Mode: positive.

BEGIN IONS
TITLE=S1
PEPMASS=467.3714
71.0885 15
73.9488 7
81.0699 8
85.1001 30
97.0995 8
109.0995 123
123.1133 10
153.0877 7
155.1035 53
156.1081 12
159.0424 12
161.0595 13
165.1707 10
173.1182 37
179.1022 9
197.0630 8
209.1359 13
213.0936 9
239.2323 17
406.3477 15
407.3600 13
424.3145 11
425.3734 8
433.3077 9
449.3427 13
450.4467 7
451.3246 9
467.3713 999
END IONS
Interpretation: Best ion formula, uncertain: C28H51O5+. Confidence 0.55. tR 976 s.
Peak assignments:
  467.3713 = C28H51O5+ precursor
  209.1359 = C9H21O5+
  161.0595 = C10H9O2+
  159.0424 = C10H7O2+
  109.0995 = C8H13+
  85.1001 = C6H13+
  81.0699 = C6H9+

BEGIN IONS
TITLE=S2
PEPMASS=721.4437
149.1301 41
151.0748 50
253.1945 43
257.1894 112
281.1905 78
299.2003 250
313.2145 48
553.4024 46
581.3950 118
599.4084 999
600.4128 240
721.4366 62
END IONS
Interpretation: Best ion formula, uncertain: C47H61O6+. Confidence 0.54. tR 980 s.
Peak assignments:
  721.4366 = C47H61O6+ precursor
  599.4084 = C40H55O4+ (C7H6O2 lost)
  581.3950 = C40H53O3+ (C7H8O3 lost)
  553.4024 = C39H53O2+ (C8H8O4 lost)
  313.2145 = C21H29O2+
  299.2003 = C20H27O2+
  257.1894 = C18H25O+
  253.1945 = C19H25+
  151.0748 = C9H11O2+

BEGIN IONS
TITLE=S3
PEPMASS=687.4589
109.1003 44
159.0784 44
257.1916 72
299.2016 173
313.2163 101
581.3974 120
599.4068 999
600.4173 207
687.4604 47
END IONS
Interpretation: Best ion formula, uncertain: C44H63O6+. Confidence 0.81. tR 982 s.
Peak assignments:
  687.4604 = C44H63O6+ precursor
  600.4173 = C40H56O4+•
  599.4068 = C40H55O4+ (C4H8O2 lost)
  581.3974 = C40H53O3+ (C4H10O3 lost)
  313.2163 = C21H29O2+
  109.1003 = C8H13+

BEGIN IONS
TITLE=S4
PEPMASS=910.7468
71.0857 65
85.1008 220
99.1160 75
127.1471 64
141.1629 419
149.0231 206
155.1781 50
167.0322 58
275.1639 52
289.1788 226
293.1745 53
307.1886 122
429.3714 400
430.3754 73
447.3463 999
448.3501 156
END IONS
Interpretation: Fragments with one fitting formula: 141.1629 C10H21+, 127.1471 C9H19+, 99.1160 C7H15+, 85.1008 C6H13+, 71.0857 C5H11+. Formula: undetermined. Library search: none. tR 988 s.

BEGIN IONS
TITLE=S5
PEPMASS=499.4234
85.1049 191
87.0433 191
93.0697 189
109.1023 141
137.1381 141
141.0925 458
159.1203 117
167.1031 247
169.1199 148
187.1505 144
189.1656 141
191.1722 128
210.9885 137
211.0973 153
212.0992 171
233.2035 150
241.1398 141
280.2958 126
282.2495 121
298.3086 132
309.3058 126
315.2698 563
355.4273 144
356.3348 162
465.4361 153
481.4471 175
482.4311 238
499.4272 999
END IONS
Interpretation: Neutral losses: H2S to 465.4361. Fragments with one fitting formula: 93.0697 C7H9+, 87.0433 C4H7O2+. Formula: undetermined. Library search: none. tR 990 s.

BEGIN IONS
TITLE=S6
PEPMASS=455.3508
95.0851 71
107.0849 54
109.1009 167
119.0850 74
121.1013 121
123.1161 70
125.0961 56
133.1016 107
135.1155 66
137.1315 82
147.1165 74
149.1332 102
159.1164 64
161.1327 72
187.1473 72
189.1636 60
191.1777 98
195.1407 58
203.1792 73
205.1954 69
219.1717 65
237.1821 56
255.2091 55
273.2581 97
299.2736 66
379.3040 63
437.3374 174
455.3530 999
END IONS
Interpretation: Fragments with one fitting formula: 159.1164 C12H15+, 147.1165 C11H15+, 137.1315 C10H17+, 135.1155 C10H15+, 125.0961 C8H13O+, 123.1161 C9H15+, 119.0850 C9H11+, 109.1009 C8H13+, 107.0849 C8H11+, 95.0851 C7H11+. Formula: undetermined. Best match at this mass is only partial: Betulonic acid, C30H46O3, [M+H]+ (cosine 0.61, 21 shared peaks). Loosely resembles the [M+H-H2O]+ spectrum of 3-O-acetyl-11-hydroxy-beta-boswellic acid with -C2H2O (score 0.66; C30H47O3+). tR 991 s.

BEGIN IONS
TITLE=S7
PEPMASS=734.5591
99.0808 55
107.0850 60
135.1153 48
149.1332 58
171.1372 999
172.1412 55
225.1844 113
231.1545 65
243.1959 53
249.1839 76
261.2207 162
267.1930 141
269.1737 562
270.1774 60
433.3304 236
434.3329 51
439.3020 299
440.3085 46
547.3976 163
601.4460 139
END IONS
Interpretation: Fragments with one fitting formula: 107.0850 C8H11+, 99.0808 C6H11O+. Formula: undetermined. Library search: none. tR 995 s.

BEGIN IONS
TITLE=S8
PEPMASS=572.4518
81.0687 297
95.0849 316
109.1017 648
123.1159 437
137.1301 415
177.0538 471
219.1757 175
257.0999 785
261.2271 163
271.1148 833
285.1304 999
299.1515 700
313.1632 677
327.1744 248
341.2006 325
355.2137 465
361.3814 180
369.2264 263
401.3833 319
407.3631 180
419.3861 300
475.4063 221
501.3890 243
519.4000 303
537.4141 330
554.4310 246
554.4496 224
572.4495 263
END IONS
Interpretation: Neutral losses: H2O + NH3 to 537.4141. Fragments with one fitting formula: 123.1159 C9H15+, 95.0849 C7H11+, 81.0687 C6H9+. Formula: undetermined. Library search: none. tR 996 s.

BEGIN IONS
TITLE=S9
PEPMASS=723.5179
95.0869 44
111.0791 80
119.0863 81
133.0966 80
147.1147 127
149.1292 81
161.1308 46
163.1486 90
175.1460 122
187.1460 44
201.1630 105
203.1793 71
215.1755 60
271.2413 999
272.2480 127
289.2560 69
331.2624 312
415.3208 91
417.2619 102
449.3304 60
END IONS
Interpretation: Likely formula C45H70O7 ([M+H]+, ion C45H71O7+). Class: Prenol lipids. Confidence 0.72. tR 1001 s.
Peak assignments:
  417.2619 = C25H37O5+
  415.3208 = C27H43O3+
  331.2624 = C22H35O2+
  272.2480 = C20H32+•
  271.2413 = C20H31+
  203.1793 = C15H23+
  201.1630 = C15H21+
  187.1460 = C14H19+
  175.1460 = C13H19+
  111.0791 = C7H11O+
Ranked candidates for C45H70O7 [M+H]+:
  CC(=O)OC1CCC2(C)C(CCC(C)=CCOC(=O)CC(=O)OC3CCC4(C)C(CCC(C)=CCO)C(C)=CCC4C3(C)C)C(C)=CCC2C1(C)C: 18%
  something else: 82%

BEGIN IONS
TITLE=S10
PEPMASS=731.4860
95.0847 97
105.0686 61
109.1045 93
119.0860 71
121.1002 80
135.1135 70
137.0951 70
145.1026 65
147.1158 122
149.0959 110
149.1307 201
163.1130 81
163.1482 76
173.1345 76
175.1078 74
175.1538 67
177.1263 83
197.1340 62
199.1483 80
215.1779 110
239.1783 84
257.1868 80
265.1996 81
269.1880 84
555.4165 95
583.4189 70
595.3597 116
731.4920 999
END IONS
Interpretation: Fragments with one fitting formula: 163.1482 C12H19+, 149.0959 C10H13O+, 147.1158 C11H15+, 105.0686 C8H9+, 95.0847 C7H11+. Formula: undetermined. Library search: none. tR 1002 s.

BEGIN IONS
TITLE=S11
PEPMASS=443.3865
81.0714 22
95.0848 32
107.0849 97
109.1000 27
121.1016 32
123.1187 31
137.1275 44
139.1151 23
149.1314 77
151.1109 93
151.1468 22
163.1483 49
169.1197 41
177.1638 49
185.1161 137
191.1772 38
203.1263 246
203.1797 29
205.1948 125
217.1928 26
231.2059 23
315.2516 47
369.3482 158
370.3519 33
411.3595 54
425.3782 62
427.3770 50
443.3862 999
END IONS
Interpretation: The ion is C30H51O2+. Confidence 0.96. tR 1003 s.
Peak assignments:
  443.3862 = C30H51O2+ precursor
  425.3782 = C30H49O+ (H2O lost)
  411.3595 = C29H47O+ (CH4O lost)
  369.3482 = C27H45+ (C3H6O2 lost)
  217.1928 = C16H25+
  205.1948 = C15H25+
  191.1772 = C14H23+
  177.1638 = C13H21+
  151.1468 = C11H19+
  151.1109 = C10H15O+
  109.1000 = C8H13+
  107.0849 = C8H11+
  95.0848 = C7H11+

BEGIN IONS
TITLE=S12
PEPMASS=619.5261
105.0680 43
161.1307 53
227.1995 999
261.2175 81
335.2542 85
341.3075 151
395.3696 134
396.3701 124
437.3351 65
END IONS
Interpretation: Best ion formula, uncertain: C39H71O5+. tR 1010 s.
Peak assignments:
  396.3701 = C29H48+•
  335.2542 = C21H35O3+
  227.1995 = C14H27O2+

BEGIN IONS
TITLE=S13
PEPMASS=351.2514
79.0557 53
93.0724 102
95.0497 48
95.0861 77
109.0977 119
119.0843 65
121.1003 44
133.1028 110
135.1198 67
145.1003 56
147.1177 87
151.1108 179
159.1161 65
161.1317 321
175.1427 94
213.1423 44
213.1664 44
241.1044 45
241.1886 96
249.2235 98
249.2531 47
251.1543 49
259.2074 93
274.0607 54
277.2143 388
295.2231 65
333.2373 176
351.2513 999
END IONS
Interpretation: The ion is C21H35O4+. tR 1012 s.

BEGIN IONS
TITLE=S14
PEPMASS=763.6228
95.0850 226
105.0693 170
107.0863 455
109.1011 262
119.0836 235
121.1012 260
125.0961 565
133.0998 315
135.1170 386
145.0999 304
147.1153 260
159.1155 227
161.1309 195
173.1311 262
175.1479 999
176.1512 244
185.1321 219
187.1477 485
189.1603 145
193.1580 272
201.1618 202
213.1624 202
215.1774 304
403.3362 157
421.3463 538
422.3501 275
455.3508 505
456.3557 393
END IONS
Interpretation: Fragments with one fitting formula: 173.1311 C13H17+, 159.1155 C12H15+, 147.1153 C11H15+, 145.0999 C11H13+, 135.1170 C10H15+, 125.0961 C8H13O+, 109.1011 C8H13+, 105.0693 C8H9+, 95.0850 C7H11+. Formula: undetermined. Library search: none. tR 1019 s.

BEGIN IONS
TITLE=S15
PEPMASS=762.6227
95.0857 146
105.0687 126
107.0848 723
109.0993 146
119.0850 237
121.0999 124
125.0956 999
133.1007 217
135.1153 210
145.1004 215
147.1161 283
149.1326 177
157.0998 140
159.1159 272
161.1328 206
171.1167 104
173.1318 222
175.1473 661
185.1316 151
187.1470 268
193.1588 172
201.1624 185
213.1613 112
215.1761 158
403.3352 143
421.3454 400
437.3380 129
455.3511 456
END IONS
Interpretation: Fragments with one fitting formula: 173.1318 C13H17+, 171.1167 C13H15+, 159.1159 C12H15+, 157.0998 C12H13+, 147.1161 C11H15+, 145.1004 C11H13+, 135.1153 C10H15+, 119.0850 C9H11+, 107.0848 C8H11+, 105.0687 C8H9+, 95.0857 C7H11+. Formula: undetermined. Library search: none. tR 1022 s.

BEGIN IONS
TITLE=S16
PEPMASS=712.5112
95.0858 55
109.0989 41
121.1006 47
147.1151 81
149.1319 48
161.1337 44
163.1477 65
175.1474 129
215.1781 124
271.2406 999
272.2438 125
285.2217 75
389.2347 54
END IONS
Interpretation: Best ion formula, uncertain: C43H70NO7+. Class: Prenol lipids. Confidence 0.80. tR 1029 s.
Peak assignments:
  271.2406 = C20H31+
  215.1781 = C16H23+
  175.1474 = C13H19+
  163.1477 = C12H19+
  147.1151 = C11H15+
  95.0858 = C7H11+

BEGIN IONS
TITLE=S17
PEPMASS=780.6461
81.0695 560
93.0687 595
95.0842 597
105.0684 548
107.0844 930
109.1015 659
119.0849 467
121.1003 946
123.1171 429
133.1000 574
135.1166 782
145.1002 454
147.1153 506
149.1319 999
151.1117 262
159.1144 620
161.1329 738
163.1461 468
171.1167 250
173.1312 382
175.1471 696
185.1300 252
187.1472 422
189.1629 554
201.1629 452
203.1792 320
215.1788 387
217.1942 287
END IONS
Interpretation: Likely formula C50H82O5 ([M+NH4]+, ion C50H86NO5+). Confidence 0.83. tR 1033 s.
Peak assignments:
  217.1942 = C16H25+
  215.1788 = C16H23+
  203.1792 = C15H23+
  201.1629 = C15H21+
  189.1629 = C14H21+
  187.1472 = C14H19+
  175.1471 = C13H19+
  173.1312 = C13H17+
  171.1167 = C13H15+
  151.1117 = C10H15O+
  147.1153 = C11H15+
  145.1002 = C11H13+
  135.1166 = C10H15+
  123.1171 = C9H15+
  119.0849 = C9H11+
  109.1015 = C8H13+
  107.0844 = C8H11+
  105.0684 = C8H9+
  95.0842 = C7H11+
  93.0687 = C7H9+
  81.0695 = C6H9+

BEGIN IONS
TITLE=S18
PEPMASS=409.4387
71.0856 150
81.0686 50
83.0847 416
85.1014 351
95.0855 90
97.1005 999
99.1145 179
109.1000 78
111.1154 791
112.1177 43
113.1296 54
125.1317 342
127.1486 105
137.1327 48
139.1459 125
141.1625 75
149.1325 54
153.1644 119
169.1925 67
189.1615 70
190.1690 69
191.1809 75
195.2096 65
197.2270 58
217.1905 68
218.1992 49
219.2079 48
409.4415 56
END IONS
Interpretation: Likely formula C28H56O ([M+H]+, ion C28H57O+). Confidence 0.90. tR 1036 s.
Peak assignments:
  409.4415 = C28H57O+ precursor
  195.2096 = C14H27+
  141.1625 = C10H21+
  137.1327 = C10H17+
  125.1317 = C9H17+
  111.1154 = C8H15+
  109.1000 = C8H13+
  97.1005 = C7H13+
  95.0855 = C7H11+
  85.1014 = C6H13+
  83.0847 = C6H11+
  81.0686 = C6H9+
  71.0856 = C5H11+

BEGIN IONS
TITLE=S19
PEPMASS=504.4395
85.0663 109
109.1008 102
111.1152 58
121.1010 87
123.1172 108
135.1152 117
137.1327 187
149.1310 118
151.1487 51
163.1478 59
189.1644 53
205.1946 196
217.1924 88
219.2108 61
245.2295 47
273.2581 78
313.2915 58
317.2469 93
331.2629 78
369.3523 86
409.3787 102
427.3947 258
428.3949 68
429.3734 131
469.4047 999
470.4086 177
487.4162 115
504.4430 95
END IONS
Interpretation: Best ion formula, uncertain: C32H58NO3+. This ion alone may not settle the call. tR 1044 s.

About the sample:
Organism: Euphorbia lathyris
Mass spectrometer: Maxis II q-TOF
Preparation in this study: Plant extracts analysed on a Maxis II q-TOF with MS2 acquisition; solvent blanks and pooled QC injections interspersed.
Study: Various plant parts
